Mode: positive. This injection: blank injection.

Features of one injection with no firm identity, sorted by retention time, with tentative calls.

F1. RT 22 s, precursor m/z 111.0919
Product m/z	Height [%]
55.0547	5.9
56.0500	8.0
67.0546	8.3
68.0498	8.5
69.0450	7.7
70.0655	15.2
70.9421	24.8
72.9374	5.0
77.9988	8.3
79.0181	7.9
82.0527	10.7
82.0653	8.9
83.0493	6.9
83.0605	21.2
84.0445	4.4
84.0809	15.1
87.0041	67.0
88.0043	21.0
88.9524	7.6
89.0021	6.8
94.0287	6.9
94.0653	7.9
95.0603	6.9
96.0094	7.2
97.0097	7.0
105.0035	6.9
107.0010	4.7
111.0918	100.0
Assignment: Ion formula probably C6H11N2+.

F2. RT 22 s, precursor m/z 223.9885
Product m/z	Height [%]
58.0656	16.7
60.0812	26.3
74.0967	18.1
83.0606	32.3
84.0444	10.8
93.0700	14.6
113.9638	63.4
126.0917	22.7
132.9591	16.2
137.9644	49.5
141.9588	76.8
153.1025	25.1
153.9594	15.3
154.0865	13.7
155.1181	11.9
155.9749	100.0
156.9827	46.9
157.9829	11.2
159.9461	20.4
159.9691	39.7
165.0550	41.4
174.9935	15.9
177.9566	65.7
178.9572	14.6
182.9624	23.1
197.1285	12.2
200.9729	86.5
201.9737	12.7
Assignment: Likely inorganic or metal-containing ion.

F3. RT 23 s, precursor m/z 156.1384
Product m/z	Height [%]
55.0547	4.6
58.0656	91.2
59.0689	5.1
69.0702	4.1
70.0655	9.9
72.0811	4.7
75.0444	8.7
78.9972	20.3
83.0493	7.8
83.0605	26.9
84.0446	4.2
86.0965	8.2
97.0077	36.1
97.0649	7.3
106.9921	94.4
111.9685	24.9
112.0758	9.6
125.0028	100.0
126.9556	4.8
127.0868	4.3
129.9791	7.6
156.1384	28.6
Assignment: Ion C9H18NO+, likely [M+H]+ of C9H17NO; structure open. Some main peaks are unassigned, so the spectrum may be mixed.

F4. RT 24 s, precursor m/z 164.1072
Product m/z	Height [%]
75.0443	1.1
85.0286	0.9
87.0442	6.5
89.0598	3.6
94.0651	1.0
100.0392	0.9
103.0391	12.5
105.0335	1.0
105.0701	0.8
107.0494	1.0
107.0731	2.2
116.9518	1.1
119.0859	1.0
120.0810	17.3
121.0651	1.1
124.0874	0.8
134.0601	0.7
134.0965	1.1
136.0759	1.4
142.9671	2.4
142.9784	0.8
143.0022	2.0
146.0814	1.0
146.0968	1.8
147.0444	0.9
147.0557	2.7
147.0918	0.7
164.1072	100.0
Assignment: Ion C10H14NO+, likely [M+H]+ of C10H13NO; structure open.

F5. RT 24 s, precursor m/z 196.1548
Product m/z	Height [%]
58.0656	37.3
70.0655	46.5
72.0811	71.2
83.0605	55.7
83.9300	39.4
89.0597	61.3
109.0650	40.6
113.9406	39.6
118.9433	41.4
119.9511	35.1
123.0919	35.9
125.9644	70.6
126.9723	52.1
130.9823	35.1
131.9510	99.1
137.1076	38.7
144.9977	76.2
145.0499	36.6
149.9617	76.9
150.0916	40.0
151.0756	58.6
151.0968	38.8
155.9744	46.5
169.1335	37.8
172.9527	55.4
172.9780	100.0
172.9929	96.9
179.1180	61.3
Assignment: Ion formula probably C8H22NO4+. This spectrum alone may not be enough to confirm it. Some main peaks are unassigned, so the spectrum may be mixed.

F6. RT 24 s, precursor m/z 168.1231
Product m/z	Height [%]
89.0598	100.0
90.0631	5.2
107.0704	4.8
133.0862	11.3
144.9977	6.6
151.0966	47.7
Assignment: [M+NH4]+ of C6H14O4, probably Triethylene glycol, OCCOCCOCCO. Likely class: Organooxygen compounds.
Possible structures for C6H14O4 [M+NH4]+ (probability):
- Triethylene glycol, OCCOCCOCCO: 79%
- something else: 21%

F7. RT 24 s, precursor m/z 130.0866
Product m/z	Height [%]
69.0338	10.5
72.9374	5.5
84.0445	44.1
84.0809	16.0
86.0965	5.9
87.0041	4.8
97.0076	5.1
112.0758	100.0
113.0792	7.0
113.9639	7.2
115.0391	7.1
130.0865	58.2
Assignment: Ion C6H12NO2+, likely [M+H]+ of C6H11NO2; structure open.
Possible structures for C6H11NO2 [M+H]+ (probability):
- 1-(2-Hydroxyethyl)pyrrolidin-2-one, O=C1CCCN1CCO: 48%
- something else: 52%

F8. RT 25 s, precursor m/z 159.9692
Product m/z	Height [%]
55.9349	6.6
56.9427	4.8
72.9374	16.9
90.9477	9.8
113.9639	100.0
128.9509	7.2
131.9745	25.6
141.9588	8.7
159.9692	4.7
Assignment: Likely inorganic or metal-containing ion.

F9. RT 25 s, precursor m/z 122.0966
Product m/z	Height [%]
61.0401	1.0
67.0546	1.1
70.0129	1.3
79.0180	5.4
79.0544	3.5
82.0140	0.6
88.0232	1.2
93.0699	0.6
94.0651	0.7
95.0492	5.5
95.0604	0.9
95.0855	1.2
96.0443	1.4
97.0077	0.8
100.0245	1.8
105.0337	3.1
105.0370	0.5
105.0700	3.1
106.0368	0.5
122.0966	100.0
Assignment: Composition C8H12N+; not identified further. A better scan would help confirm this.

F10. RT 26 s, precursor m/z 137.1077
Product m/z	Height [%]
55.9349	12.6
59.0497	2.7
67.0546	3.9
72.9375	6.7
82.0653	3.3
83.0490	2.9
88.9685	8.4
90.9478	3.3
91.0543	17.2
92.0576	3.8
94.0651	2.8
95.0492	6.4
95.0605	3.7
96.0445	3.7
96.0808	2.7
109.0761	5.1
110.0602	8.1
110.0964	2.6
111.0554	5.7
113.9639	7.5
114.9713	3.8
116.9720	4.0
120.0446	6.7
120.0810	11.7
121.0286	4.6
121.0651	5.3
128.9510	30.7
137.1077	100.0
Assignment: Ion formula probably C8H13N2+. This spectrum alone may not be enough to confirm it.

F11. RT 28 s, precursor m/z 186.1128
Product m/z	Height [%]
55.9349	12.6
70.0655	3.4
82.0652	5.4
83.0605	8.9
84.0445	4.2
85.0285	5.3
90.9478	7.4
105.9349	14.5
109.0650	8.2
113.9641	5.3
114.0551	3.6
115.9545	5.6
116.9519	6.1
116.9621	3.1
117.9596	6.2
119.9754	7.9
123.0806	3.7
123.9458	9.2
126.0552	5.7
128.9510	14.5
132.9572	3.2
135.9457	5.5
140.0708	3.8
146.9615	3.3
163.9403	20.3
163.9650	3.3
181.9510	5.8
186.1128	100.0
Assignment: Ion formula probably C9H16NO3+. A better scan would help confirm this.

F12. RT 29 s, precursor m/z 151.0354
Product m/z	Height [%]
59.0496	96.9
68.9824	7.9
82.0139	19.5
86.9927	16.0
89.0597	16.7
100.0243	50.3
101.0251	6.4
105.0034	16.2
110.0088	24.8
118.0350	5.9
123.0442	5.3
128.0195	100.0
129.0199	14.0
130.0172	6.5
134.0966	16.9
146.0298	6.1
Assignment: Reads as magnesium adduct ion (MgC5H7N2O2+). A better scan would help confirm this.

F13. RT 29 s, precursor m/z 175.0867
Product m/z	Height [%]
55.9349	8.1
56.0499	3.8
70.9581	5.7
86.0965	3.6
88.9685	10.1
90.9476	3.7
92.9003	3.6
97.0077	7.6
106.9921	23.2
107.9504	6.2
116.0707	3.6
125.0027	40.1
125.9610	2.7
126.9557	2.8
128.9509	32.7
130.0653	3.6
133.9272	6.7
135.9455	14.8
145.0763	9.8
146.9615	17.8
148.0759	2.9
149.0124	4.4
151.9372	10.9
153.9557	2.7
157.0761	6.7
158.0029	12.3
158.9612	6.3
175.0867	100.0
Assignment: Composition C10H11N2O+; not identified further. May be an in-source fragment. Some main peaks are unassigned, so the spectrum may be mixed.

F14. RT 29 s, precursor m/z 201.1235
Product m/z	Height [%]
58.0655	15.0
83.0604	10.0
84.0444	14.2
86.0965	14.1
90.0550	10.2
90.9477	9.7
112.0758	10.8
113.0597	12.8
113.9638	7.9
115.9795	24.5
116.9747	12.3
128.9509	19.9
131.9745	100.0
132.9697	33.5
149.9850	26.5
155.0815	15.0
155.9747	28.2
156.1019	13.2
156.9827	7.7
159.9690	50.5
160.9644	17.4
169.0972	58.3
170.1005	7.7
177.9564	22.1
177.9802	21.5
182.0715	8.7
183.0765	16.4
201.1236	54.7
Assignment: Composition C9H17N2O3+; not identified further. A better scan would help confirm this. Some main peaks are unassigned, so the spectrum may be mixed.

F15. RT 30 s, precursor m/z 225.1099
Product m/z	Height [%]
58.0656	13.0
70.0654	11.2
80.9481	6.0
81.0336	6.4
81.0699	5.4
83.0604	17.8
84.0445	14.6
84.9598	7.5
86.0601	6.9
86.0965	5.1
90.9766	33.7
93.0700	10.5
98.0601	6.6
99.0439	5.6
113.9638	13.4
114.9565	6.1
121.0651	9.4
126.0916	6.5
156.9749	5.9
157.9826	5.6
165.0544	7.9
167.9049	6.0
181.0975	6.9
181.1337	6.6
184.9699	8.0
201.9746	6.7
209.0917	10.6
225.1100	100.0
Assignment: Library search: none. Formula: undetermined. Low-mass fragments fit 86.0965 C5H12N+, 86.0601 C4H8NO+, 83.0604 C4H7N2+, 81.0699 C6H9+, 70.0654 C4H8N+, 58.0656 C3H8N+. Often a marker: 86.0965 (leucine or isoleucine immonium), 70.0654 (proline immonium); isomers are possible.

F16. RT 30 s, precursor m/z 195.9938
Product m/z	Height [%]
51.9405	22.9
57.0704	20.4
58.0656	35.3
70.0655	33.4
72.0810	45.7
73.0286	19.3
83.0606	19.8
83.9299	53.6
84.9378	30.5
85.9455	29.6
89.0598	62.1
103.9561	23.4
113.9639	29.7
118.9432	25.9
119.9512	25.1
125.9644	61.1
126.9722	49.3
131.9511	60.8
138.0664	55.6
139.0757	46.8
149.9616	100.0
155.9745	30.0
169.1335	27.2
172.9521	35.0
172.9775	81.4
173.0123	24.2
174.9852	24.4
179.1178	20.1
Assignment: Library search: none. Formula: undetermined.

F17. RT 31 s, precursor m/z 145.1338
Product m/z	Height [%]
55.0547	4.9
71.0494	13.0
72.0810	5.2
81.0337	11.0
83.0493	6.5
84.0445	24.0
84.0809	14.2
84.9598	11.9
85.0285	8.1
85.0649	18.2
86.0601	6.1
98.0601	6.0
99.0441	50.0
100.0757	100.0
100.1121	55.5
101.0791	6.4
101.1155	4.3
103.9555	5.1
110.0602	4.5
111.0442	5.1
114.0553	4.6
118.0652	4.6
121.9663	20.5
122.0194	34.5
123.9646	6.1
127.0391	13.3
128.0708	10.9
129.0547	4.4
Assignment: Ion formula probably C7H17N2O+.

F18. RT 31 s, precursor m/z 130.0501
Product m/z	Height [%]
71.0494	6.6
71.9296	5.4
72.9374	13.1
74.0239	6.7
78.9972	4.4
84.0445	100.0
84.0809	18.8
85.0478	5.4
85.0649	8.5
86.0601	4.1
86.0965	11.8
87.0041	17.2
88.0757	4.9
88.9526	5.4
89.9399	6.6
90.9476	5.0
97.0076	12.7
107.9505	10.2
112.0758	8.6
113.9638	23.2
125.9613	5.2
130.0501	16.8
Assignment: Ion C5H8NO3+, likely [M+H]+ of C5H7NO3; structure open.

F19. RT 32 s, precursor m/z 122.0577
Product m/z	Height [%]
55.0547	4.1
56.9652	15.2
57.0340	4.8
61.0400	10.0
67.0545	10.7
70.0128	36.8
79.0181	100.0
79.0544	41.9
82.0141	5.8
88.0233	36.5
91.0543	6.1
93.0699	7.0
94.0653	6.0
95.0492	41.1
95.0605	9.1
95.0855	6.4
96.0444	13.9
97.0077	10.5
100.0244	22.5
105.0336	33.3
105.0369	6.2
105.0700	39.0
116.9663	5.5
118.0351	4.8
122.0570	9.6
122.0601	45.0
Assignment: Ion C7H8NO+, likely [M+H]+ of C7H7NO; structure open.
Possible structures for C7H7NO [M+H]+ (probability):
- Benzamide, NC(=O)c1ccccc1: 22%
- 7-oxabicyclo[4.1.0]hept-3-ene-3-carbonitrile, N#CC1=CCC2OC2C1: 6%
- N#CC1C=CC2OC2C1 (in silico): 3%
- N#CC=C1CC2OC2C1 (in silico): 3%
- something else: 66%
